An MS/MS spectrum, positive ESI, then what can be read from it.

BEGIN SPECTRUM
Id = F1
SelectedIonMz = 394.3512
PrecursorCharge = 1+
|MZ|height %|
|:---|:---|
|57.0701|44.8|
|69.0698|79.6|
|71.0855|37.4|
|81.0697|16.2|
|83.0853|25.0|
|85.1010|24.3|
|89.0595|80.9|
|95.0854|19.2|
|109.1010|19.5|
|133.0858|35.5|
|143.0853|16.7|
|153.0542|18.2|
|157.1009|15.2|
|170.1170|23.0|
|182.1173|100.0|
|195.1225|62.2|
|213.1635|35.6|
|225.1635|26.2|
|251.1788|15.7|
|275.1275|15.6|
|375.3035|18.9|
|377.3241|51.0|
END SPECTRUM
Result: Ion formula probably C21H48NO5+. RT = 7.5 min.
Assigned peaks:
- m/z 195.1225 C8H19O5+
- m/z 170.1170 C9H16NO2+
- m/z 109.1010 C8H13+
- m/z 95.0854 C7H11+
- m/z 85.1010 C6H13+
- m/z 83.0853 C6H11+
- m/z 81.0697 C6H9+
- m/z 71.0855 C5H11+
- m/z 69.0698 C5H9+
- m/z 57.0701 C4H9+

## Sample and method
Organism: Alternaria
Instrument: Q Exactive
Study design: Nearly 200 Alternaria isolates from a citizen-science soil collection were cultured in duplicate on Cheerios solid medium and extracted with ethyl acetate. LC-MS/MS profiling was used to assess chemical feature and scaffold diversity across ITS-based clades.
Extract: ethyl acetate
Material: fungal culture extract
Time: 3 weeks
Method: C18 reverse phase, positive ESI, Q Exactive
Data set: Chemical and Genetic Fungal Diversity
Tags: LCMS, ALTERNARIA
